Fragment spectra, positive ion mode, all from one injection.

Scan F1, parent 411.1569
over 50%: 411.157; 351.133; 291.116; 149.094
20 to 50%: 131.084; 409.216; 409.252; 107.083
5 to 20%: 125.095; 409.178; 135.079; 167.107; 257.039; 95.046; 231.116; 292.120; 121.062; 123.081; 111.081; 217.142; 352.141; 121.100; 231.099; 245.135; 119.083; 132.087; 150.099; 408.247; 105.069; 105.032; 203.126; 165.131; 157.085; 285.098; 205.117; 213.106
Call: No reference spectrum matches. No formula scored well. Neutral losses: C2H4O2 to 351.133. RT 265 s.

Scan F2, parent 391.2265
over 50%: 125.095 [C8H13O+]; 245.134 [C13H19F2O2+]; 83.083; 373.215 [C20H31F2O4+]; 171.100 [C9H15O3+]; 97.099
20 to 50%: 227.126; 389.190; 189.108; 203.126; 157.085 [C8H13O3+]; 213.110; 175.095 [C8H15O4+]; 217.141; 215.021; 111.079 [C7H11O+]; 231.118 [C12H17F2O2+]; 197.013; 107.083; 93.067
5 to 20%: 105.031; 153.088; 143.105 [C8H15O2+]; 135.079 [C9H11O+]; 179.002; 95.083; 149.093; 355.205 [C20H29F2O3+]; 313.095; 79.052; 374.223; 246.140; 139.073; 389.154; 129.091 [C7H13O2+]; 126.097
Call: Likely Lubiprostone, CCCCC(F)(F)C1(O)CCC2C(CC(=O)C2CCCCCCC(=O)O)O1 or a close isomer (C20H32F2O5, [M+H]+). This scan alone may not settle the call. RT 266 s.
Chance of each structure for C20H32F2O5 [M+H]+: Lubiprostone, CCCCC(F)(F)C1(O)CCC2C(CC(=O)C2CCCCCCC(=O)O)O1 0.11; not listed 0.89

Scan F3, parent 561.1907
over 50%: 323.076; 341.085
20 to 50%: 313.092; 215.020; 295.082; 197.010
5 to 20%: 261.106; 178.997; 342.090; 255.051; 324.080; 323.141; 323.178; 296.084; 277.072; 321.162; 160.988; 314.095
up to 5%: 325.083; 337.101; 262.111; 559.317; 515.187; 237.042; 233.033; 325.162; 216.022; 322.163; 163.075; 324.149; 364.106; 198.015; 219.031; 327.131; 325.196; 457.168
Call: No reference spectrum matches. Formula candidates: C27H33N2O9S+ (97% of fragment height); C30H29N2O9+ (97% of fragment height). RT 275 s.

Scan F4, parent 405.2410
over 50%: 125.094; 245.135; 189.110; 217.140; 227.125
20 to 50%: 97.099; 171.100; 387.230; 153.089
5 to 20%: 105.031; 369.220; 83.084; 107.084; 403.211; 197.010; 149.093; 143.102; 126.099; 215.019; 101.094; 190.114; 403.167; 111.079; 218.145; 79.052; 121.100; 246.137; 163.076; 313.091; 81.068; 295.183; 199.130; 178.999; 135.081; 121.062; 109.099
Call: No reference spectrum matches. No formula scored well. Neutral losses: H2O to 387.230, 2 H2O to 369.220. Low-mass fragments fit 97.099 C7H13+, 83.084 C6H11+. RT 279 s.

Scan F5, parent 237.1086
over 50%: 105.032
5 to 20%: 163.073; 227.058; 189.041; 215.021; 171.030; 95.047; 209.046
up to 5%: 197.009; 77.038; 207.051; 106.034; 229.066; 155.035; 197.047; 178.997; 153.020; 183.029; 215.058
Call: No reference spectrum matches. Formula candidates: C8H17N2O6+ (39% of fragment height). RT 288 s.

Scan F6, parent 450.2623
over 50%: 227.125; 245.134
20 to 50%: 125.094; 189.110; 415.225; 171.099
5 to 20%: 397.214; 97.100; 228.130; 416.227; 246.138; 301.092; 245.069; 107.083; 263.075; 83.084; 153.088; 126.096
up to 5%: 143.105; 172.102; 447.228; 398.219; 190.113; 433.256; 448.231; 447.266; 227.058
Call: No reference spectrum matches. No formula scored well. Neutral losses: H2O + NH3 to 415.225. Low-mass fragments fit 97.100 C7H13+, 83.084 C6H11+. RT 293 s.

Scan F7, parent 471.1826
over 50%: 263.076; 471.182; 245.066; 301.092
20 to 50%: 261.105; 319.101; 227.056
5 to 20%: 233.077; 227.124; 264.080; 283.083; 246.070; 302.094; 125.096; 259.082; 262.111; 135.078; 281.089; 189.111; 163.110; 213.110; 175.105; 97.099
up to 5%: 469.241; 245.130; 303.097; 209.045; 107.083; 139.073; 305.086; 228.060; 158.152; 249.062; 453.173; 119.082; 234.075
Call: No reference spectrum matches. No formula scored well. RT 293 s.

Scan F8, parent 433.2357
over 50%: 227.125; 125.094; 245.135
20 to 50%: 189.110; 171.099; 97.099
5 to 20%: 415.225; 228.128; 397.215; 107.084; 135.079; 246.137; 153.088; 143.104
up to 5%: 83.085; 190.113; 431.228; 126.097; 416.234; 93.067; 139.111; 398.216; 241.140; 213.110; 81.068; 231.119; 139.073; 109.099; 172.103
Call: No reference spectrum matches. No formula scored well. Neutral losses: H2O to 415.225, 2 H2O to 397.215. Low-mass fragments fit 97.099 C7H13+. RT 294 s.

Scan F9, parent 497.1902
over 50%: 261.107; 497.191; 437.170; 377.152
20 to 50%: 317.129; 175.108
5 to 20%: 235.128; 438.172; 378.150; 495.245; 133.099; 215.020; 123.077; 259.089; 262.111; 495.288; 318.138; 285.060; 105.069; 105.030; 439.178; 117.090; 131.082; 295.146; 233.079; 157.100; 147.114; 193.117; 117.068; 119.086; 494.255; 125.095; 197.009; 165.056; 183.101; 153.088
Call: Likely metal adduct ion. RT 296 s.

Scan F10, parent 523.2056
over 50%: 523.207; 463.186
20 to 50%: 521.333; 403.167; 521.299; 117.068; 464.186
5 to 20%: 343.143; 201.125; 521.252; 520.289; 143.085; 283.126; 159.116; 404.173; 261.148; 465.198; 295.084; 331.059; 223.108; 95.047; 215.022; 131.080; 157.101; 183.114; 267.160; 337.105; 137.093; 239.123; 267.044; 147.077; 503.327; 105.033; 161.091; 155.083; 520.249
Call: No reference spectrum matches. No formula scored well. Neutral losses: C2H4O2 to 463.186, C6H12O6 to 343.143. Low-mass fragments fit 131.080 C5H11N2O2+. RT 301 s.

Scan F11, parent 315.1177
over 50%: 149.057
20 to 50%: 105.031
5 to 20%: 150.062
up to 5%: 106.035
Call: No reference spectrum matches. Formula candidates: C13H19N2O7+ (88% of fragment height); C11H20N2NaO7+ (93% of fragment height). RT 302 s.

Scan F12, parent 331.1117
over 50%: 149.057 [C7H10NaO2+]
20 to 50%: 121.026 [C5H6NaO2+]; 165.052 [C7H10NaO3+]; 105.031 [C5H6NaO+]
5 to 20%: 150.061
up to 5%: 166.055; 85.027
Call: C16H20NaO6+; most likely C16H20O6 as [M+Na]+. No structure assigned. This scan alone may not settle the call. RT 310 s.
Chance of each structure for C16H20O6 [M+Na]+: 2-[2-(2-prop-2-enoyloxyethoxy)ethoxy]ethyl benzoate, C=CC(=O)OCCOCCOCCOC(=O)c1ccccc1 0.07; CCOC(=O)CC1(C2(c3ccccc3)OCCO2)OCCO1 0.06; not listed 0.87

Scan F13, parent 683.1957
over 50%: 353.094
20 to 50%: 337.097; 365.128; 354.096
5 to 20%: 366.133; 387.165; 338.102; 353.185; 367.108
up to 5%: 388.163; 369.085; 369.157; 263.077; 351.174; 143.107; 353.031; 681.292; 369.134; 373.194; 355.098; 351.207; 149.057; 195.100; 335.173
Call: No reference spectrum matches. Formula candidates: C34H35O15+ (97% of fragment height). RT 316 s.

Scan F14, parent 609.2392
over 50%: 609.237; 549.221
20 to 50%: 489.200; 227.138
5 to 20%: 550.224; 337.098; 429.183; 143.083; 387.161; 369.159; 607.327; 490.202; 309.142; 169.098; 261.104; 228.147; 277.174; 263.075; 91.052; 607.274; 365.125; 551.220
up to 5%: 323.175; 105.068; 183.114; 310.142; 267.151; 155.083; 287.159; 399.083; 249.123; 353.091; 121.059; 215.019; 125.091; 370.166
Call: Ion formula probably C31H38NaO11+. This scan alone may not settle the call. RT 317 s.

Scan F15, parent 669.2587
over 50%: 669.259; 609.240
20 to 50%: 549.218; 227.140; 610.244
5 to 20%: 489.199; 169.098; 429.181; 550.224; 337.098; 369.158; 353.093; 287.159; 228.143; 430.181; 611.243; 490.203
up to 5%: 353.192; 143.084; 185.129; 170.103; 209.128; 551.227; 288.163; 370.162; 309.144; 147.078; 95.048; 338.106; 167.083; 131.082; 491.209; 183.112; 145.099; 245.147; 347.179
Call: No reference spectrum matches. No formula scored well. Neutral losses: C2H4O2 to 609.240, C6H12O6 to 489.199. RT 318 s.

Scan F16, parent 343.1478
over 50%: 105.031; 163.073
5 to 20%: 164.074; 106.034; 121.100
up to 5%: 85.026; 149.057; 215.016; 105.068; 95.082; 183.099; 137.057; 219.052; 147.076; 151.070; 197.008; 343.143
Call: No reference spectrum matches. Formula candidates: C13H24N2NaO7+ (88% of fragment height). RT 324 s.

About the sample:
Species: Homo sapiens
Acquired on: maXis
Preparation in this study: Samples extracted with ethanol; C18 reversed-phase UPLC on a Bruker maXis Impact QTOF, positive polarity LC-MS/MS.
Clinical group: healthy late preterm infant
Method: C18 RP-UPLC maXis Impact positive mode
Material: feces
Keywords: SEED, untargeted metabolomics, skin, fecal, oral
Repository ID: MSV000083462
